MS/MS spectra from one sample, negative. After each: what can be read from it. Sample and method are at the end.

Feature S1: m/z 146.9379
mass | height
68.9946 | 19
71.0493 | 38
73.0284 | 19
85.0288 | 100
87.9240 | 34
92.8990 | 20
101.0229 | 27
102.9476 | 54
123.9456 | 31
Probably not a sample metabolite as such: iron adduct ion, FeC2H3O4-. A better scan would help confirm this. (p = 0.94) The spectrum may be mixed. RT = 77 s Collision energy 57.

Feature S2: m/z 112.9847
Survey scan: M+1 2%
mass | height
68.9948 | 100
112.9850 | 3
Likely Trifluoroacetic acid, O=C(O)C(F)(F)F (C2HF3O2, [M-H]-). Likely class: Carboxylic acids and derivatives. A better scan would help confirm this. (p = 0.77). RT = 76 s Collision energy 57.
Peaks:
  68.9948: CF3- (loss of CO2)
  112.9850: precursor
Candidates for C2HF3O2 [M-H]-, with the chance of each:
  Trifluoroacetic acid, O=C(O)C(F)(F)F (0.77)
  other (0.23)

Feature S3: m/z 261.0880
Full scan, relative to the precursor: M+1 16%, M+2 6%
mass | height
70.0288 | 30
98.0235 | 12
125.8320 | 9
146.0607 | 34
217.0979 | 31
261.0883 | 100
Tentatively O=C(O)CC1NC(=O)C(Cc2ccccc2)NC1=O or a related isomer (C13H14N2O4, [M-H]-). Likely class: Carboxylic acids and derivatives. (p = 0.66). RT = 78 s Collision energy 57.
Peaks:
  70.0288: C3H4NO- (loss of C10H9NO3)
  98.0235: C4H4NO2- (loss of C9H9NO2)
  146.0607: C9H8NO- (loss of C4H5NO3)
  217.0979: C12H13N2O2- (loss of CO2)
  261.0883: precursor
Candidates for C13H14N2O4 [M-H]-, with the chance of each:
  O=C(O)CC1NC(=O)C(Cc2ccccc2)NC1=O (0.66)
  6-amino-3-benzyl-1,4-oxazocane-2,5,8-trione, NC1CC(=O)OC(=O)C(Cc2ccccc2)NC1=O (0.05)
  other (0.29)

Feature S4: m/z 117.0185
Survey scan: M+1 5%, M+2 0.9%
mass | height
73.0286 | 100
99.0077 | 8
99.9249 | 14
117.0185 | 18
Likely Succinic acid, O=C(O)CCC(=O)O (C4H6O4, [M-H]-). (p = 0.75). RT = 78 s Collision energy 57.
Peaks:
  73.0286: C3H5O2- (loss of CO2)
  99.0077: C4H3O3- (loss of H2O)
  117.0185: precursor
Candidates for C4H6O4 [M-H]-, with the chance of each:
  Succinic acid, O=C(O)CCC(=O)O (0.75)
  other (0.25)

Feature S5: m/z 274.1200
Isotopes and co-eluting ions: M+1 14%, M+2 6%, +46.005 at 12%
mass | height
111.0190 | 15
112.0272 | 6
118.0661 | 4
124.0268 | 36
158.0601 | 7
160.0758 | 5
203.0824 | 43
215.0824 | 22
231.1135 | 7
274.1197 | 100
[M-H]- of C14H17N3O3; probably Cyclo(S-Phe-S-Gln), NC(=O)CCC1NC(=O)C(Cc2ccccc2)NC1=O or a near isomer. Likely class: Carboxylic acids and derivatives. (p = 0.71). RT = 77 s Collision energy 57.
Peaks:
  111.0190: C4H3N2O2- (loss of C10H13NO)
  118.0661: C8H8N- (loss of C6H8N2O3)
  158.0601: C10H8NO- (loss of C4H8N2O2)
  160.0758: C10H10NO- (loss of C4H6N2O2)
  203.0824: C11H11N2O2- (loss of C3H5NO)
  215.0824: C12H11N2O2- (loss of C2H5NO)
  231.1135: C13H15N2O2- (loss of HNCO)
  274.1197: precursor
Candidates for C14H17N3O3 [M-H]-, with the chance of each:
  Cyclo(S-Phe-S-Gln), NC(=O)CCC1NC(=O)C(Cc2ccccc2)NC1=O (0.71)
  other (0.29)

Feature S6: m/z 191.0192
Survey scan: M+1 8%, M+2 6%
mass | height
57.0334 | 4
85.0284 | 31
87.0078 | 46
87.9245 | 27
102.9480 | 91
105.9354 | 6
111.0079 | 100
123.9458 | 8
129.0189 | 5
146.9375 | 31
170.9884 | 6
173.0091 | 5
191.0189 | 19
Likely Citric acid, O=C(O)CC(O)(CC(=O)O)C(=O)O (C6H8O7, [M-H]-). Likely class: Carboxylic acids and derivatives. (p = 0.87). RT = 78 s Collision energy 57.
Peaks:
  85.0284: C4H5O2- (loss of C2H2O5)
  87.0078: C3H3O3- (loss of C3H4O4)
  111.0079: C5H3O3- (loss of CH4O4)
  129.0189: C5H5O4- (loss of CH2O3)
  173.0091: C6H5O6- (loss of H2O)
  191.0189: precursor
Candidates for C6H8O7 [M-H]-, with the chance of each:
  Citric acid, O=C(O)CC(O)(CC(=O)O)C(=O)O (0.87)
  other (0.13)

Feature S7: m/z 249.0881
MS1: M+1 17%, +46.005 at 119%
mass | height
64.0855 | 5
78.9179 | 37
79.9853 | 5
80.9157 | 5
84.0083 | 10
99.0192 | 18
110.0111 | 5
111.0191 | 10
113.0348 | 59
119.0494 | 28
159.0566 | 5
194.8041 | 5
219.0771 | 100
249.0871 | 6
[M-H]- of C12H14N2O4; probably Cyclo-(D-seryl-tyrosyl), O=C1NC(Cc2ccc(O)cc2)C(=O)NC1CO or a near isomer. Likely class: Carboxylic acids and derivatives. (p = 0.75). RT = 76 s Collision energy 57.
Peaks:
  84.0083: C3H2NO2- (loss of C9H11NO2)
  99.0192: C3H3N2O2- (loss of C9H10O2)
  111.0191: C4H3N2O2- (loss of C8H10O2)
  113.0348: C4H5N2O2- (loss of C8H8O2)
  119.0494: C8H7O- (loss of C4H6N2O3)
  219.0771: C11H11N2O3- (loss of CH2O)
  249.0871: precursor
Candidates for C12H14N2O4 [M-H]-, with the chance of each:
  Cyclo-(D-seryl-tyrosyl), O=C1NC(Cc2ccc(O)cc2)C(=O)NC1CO (0.75)
  other (0.25)

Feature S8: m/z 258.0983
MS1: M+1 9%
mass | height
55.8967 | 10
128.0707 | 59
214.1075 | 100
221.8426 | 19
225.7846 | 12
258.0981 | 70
Tentative composition C11H16NO6-. (p = 0.52). RT = 78 s Collision energy 57.
Peaks:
  128.0707: C6H10NO2- (loss of C5H6O4)
  214.1075: C10H16NO4- (loss of CO2)
  258.0981: precursor
Candidates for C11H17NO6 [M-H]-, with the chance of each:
  2-(oxane-2-carbonylamino)pentanedioic acid, O=C(O)CCC(NC(=O)C1CCCCO1)C(=O)O (0.05)
  O=C(O)CCC(C(=O)O)N1CCCCC1C(=O)O (in silico) (0.04)
  2-[(2-methyloxolane-2-carbonyl)amino]pentanedioic acid, CC1(C(=O)NC(CCC(=O)O)C(=O)O)CCCO1 (0.04)
  other (0.87)

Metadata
MS platform: Thermo Q Exactive HF hybrid Orbitrap
Study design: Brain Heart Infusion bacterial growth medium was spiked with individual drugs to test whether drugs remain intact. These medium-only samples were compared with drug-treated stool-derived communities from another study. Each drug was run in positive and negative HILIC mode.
Medium: Brain Heart Infusion
Material: bacterial growth medium
Run type: medium control
Dose: 20 µM
Treatment: Diazepam
Title: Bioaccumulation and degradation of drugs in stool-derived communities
